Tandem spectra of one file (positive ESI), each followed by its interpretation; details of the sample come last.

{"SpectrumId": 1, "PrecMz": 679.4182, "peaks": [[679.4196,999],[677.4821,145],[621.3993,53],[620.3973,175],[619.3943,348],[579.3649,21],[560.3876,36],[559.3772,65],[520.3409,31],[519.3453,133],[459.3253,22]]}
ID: Ion formula probably C39H60NaO8+. It comes off at 8.5 min.
Peak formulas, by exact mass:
  560.3876: C37H52O4+•
  619.3943: C37H56NaO6+ (loss of C2H4O2)
  679.4196: precursor

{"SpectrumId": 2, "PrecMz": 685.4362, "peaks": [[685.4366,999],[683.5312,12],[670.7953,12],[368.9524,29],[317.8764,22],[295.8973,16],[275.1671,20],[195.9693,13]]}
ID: The ion is C42H63NaO4P+. Another ion of the same compound would help confirm this. It comes off at 11.7 min.

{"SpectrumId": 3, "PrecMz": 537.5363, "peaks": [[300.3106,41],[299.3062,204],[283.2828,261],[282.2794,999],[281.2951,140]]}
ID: Tentatively N-[2-(hexadecanoylamino)ethyl]hexadecanamide, CCCCCCCCCCCCCCCC(=O)NCCNC(=O)CCCCCCCCCCCCCCC or a related isomer (C34H68N2O2, [M+H]+). Class: Fatty Acyls. It comes off at 12.0 min.
Peak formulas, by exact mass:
  281.2951: C18H37N2+
  282.2794: C18H36NO+
  299.3062: C18H39N2O+
Chance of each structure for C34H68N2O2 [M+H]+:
  68% N-[2-(hexadecanoylamino)ethyl]hexadecanamide, CCCCCCCCCCCCCCCC(=O)NCCNC(=O)CCCCCCCCCCCCCCC
  32% none of these

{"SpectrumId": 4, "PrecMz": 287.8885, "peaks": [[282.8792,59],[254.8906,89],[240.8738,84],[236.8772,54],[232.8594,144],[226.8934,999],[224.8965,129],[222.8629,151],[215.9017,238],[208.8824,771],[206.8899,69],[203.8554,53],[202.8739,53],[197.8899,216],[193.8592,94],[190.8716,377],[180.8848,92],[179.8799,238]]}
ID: Likely inorganic or metal-containing ion. It comes off at 13.3 min.

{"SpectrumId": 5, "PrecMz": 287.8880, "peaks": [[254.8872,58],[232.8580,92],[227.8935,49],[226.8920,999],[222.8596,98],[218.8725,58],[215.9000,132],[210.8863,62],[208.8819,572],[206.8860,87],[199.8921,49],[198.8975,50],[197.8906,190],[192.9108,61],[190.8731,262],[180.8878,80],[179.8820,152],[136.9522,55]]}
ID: Likely inorganic or metal-containing ion. It comes off at 13.4 min.

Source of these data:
Source given for the study: food metagenome
Acquired on: maXis
Run details: extract: ethanol; material: Oolong tea; method: C18 reversed-phase UHPLC, maXis Impact, positive mode
Title: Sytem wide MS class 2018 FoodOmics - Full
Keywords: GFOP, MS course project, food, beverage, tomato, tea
